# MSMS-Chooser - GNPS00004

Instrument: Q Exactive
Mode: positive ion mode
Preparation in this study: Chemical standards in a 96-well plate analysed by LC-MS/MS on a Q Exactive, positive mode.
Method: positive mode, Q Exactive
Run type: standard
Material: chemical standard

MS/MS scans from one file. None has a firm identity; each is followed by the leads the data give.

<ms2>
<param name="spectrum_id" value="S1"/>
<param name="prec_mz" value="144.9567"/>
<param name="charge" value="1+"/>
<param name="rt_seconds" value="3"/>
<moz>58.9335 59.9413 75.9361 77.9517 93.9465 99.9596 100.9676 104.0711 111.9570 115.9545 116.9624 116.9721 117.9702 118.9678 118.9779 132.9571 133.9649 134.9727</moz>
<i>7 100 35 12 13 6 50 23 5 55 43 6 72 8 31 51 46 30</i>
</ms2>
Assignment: Likely inorganic or metal-containing ion.

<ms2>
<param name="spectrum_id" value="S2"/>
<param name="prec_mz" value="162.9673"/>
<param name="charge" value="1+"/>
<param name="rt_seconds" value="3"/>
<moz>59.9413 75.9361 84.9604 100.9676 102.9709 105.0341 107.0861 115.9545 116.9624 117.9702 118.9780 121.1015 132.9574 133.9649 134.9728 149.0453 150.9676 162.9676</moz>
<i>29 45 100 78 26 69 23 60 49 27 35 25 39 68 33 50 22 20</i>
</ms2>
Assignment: Likely inorganic or metal-containing ion.

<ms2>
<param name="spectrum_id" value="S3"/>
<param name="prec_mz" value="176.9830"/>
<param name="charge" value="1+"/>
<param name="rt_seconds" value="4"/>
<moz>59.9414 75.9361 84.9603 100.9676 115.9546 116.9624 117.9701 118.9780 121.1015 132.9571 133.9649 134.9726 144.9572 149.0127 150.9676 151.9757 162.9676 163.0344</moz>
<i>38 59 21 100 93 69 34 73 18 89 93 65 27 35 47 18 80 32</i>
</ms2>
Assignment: Likely inorganic or metal-containing ion.

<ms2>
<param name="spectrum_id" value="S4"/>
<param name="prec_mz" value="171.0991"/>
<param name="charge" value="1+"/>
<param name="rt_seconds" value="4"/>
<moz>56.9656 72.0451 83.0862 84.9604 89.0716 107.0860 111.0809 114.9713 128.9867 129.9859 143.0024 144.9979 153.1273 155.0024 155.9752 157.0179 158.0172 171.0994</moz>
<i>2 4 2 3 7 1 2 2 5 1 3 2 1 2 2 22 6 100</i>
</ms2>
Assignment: Formula: undetermined. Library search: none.

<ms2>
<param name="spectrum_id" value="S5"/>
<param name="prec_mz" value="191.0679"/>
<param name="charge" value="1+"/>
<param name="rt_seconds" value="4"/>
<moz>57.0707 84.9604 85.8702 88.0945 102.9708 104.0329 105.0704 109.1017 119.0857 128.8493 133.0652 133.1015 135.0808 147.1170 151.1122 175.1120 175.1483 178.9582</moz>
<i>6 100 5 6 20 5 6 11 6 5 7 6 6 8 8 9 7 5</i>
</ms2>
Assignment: Composition C9H12NaO3+; not identified further. This ion alone may not settle the call. Some main peaks are unassigned, so the spectrum may be mixed.

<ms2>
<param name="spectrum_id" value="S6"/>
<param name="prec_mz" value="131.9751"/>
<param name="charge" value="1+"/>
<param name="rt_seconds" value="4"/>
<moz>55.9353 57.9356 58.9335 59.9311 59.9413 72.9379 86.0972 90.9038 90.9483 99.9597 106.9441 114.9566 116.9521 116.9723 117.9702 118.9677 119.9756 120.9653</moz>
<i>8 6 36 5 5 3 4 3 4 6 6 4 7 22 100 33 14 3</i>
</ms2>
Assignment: Likely inorganic or metal-containing ion.

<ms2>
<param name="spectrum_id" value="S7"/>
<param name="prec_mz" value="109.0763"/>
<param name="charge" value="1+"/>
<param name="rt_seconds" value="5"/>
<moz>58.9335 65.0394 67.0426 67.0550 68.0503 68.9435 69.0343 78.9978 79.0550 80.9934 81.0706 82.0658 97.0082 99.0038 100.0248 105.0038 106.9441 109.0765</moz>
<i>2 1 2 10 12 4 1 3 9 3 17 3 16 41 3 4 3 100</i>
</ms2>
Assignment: Best ion formula, uncertain: C6H9N2+. The call may need more than this one scan.

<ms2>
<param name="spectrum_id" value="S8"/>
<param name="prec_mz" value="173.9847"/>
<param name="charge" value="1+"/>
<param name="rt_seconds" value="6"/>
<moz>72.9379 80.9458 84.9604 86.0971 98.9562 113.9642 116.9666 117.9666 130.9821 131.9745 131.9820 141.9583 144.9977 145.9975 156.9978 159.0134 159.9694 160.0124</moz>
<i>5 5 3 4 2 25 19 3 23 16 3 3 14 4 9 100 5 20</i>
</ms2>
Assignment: Likely inorganic or metal-containing ion.
